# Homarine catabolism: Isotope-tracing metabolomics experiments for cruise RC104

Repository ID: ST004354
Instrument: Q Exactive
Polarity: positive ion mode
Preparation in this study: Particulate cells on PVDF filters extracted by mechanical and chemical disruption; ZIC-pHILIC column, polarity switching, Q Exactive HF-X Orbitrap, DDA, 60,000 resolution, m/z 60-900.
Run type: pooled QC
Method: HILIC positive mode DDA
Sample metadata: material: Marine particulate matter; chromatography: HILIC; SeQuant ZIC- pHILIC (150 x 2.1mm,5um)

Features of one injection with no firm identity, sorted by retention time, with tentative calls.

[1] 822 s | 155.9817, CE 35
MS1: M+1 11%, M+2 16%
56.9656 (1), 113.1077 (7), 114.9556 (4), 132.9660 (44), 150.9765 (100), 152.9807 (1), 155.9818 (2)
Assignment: Reads as inorganic or metal-containing ion.

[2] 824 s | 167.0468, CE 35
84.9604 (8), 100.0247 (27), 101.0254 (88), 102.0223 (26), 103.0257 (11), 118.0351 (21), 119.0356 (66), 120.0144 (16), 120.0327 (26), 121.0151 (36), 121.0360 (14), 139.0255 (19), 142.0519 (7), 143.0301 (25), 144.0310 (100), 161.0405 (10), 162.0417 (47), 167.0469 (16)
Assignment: No formula scored well. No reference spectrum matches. The spectrum may be mixed.

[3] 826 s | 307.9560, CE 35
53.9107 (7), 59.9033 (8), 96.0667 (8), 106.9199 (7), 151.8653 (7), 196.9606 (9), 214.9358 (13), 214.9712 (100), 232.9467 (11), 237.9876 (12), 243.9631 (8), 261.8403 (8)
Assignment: Reads as inorganic or metal-containing ion.

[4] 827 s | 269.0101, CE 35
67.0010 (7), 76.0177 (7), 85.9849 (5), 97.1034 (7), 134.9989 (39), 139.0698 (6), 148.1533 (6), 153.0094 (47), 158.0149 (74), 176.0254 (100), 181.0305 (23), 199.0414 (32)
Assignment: Reads as metal adduct ion.

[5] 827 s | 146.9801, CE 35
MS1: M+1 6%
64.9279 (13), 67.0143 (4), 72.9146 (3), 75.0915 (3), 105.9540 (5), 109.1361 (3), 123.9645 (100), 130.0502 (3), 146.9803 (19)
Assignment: Reads as magnesium adduct ion (MgC2H4N2O2Cl+).

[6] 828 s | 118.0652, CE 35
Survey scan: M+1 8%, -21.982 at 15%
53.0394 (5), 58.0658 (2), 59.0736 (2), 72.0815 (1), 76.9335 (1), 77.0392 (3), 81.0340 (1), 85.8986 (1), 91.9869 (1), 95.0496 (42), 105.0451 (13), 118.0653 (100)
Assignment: Assigned ions: 77.0392 C6H5+, 53.0394 C4H5+. Best ion formula, uncertain: C8H8N+.

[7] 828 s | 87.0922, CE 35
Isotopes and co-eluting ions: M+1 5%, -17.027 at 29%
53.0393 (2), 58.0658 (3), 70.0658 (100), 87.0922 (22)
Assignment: Neutral losses: NH3 to 70.0658. Ion C4H11N2+, likely [M+H]+ of C4H10N2; structure open.
Structure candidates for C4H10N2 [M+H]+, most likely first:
  0.11 2-methylprop-1-ene-1,1-diamine, CC(C)=C(N)N
  0.04 1-imino-2-methylpropan-2-amine, CC(C)(N)C=N
  0.04 but-3-ene-1,1-diamine, C=CCC(N)N
  0.04 2-(methylideneamino)propan-2-amine, C=NC(C)(C)N
  0.03 pyrrolidin-3-amine, NC1CCNC1
  0.74 other

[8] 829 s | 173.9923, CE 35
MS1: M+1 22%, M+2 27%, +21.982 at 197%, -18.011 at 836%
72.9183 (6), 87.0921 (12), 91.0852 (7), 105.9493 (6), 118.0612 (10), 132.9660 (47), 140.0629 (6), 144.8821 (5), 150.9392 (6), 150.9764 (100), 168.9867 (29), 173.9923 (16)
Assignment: Reads as inorganic or metal-containing ion.

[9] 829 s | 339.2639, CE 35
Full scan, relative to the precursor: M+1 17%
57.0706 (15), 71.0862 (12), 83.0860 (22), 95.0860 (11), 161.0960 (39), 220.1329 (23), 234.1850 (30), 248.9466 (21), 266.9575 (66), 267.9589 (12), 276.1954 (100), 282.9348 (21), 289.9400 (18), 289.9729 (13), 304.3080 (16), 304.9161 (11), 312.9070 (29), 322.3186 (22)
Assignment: Fragments: 234.1850 C15H24NO+, 161.0960 C11H13O+, 95.0860 C7H11+, 83.0860 C6H11+, 71.0862 C5H11+, 57.0706 C4H9+. Best ion formula, uncertain: C19H35N2O3+.

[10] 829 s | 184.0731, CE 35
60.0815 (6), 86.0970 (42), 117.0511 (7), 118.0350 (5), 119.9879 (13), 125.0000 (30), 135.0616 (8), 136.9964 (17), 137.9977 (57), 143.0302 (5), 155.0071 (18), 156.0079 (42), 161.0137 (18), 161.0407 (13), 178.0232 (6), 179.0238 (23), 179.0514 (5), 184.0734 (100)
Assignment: Neutral losses: C3H9N to 125.0000, H3PO4 to 86.0970. The ion is C5H15NO4P+. This scan alone may not settle the call. Much of the strong signal is not assigned to this ion. The spectrum may be mixed.

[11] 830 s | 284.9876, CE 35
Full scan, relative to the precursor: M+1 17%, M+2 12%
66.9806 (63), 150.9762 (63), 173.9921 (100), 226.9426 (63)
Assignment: Reads as inorganic or metal-containing ion.

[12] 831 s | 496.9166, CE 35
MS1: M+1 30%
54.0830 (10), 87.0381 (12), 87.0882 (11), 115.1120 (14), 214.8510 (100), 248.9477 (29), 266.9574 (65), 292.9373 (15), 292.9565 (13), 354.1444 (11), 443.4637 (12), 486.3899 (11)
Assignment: Reads as inorganic or metal-containing ion.

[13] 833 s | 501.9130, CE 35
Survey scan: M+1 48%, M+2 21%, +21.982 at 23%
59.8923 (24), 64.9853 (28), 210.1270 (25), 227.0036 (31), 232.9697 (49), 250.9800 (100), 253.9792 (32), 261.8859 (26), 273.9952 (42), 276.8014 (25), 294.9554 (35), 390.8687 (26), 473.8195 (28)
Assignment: Reads as inorganic or metal-containing ion.

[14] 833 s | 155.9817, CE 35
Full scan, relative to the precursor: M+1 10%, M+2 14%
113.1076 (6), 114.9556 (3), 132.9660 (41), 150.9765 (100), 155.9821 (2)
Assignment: Reads as inorganic or metal-containing ion.

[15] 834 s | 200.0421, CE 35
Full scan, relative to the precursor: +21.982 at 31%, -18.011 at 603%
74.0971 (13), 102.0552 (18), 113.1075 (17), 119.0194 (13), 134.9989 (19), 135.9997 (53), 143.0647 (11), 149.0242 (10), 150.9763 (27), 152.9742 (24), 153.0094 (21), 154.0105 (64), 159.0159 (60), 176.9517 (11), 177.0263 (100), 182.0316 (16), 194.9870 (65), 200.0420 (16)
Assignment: Neutral losses: H2O to 182.0316. No formula scored well. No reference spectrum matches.

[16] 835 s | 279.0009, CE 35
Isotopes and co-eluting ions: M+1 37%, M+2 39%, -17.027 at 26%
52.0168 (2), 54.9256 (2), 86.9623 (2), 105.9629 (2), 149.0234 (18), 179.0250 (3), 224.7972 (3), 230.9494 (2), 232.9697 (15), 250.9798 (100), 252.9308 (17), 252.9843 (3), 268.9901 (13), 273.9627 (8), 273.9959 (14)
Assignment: Reads as inorganic or metal-containing ion.

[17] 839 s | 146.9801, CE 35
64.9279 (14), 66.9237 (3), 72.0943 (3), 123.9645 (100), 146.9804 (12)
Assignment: Reads as inorganic or metal-containing ion.

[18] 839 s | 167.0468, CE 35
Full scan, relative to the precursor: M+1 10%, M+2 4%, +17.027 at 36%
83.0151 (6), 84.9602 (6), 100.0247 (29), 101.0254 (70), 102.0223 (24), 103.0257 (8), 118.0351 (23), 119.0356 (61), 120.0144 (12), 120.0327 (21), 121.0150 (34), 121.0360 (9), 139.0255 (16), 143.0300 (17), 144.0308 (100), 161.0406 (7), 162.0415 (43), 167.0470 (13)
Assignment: No formula scored well. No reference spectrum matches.

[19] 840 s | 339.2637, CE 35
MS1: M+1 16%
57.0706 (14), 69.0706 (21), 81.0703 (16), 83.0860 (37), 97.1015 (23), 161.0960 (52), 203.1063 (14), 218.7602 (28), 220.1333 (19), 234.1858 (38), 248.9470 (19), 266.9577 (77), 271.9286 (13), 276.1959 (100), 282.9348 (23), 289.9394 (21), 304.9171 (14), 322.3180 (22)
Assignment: Peaks explained: 276.1959 C17H26NO2+, 234.1858 C15H24NO+, 161.0960 C11H13O+, 97.1015 C7H13+, 83.0860 C6H11+, 69.0706 C5H9+. Best ion formula, uncertain: C19H35N2O3+.

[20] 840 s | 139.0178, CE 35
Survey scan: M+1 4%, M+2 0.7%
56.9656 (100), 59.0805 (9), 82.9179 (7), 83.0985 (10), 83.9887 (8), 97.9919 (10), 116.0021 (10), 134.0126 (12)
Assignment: Reads as inorganic or metal-containing ion. This scan alone may not settle the call.

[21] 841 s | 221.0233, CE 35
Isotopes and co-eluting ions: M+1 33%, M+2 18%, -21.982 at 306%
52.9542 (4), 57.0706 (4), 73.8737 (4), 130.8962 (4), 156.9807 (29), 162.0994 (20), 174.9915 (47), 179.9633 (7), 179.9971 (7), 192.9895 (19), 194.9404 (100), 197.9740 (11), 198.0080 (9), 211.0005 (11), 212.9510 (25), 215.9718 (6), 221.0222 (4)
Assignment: Reads as inorganic or metal-containing ion.

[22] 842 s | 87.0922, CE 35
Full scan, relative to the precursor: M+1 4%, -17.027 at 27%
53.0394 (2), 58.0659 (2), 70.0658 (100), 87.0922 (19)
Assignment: Neutral losses: NH3 to 70.0658. Ion C4H11N2+, likely [M+H]+ of C4H10N2; structure open.
Structure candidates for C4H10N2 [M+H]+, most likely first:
  0.11 2-methylprop-1-ene-1,1-diamine, CC(C)=C(N)N
  0.04 1-imino-2-methylpropan-2-amine, CC(C)(N)C=N
  0.04 but-3-ene-1,1-diamine, C=CCC(N)N
  0.04 2-(methylideneamino)propan-2-amine, C=NC(C)(C)N
  0.03 pyrrolidin-3-amine, NC1CCNC1
  0.74 other

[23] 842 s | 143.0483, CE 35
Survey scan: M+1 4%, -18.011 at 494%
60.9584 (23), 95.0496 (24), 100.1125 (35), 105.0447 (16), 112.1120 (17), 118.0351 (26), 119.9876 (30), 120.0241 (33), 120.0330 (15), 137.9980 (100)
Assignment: Small ions: 95.0496 C6H7O+. No formula scored well. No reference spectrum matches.

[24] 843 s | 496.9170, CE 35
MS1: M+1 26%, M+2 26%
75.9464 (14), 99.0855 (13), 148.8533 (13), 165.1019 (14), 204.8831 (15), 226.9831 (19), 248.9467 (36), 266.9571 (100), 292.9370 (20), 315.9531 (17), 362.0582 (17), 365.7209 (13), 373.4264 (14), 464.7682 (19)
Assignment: Reads as inorganic or metal-containing ion.

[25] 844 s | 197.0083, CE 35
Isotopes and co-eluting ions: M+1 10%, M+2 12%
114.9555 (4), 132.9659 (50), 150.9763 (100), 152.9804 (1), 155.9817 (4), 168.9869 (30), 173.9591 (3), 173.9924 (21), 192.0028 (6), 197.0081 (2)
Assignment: Reads as inorganic or metal-containing ion.
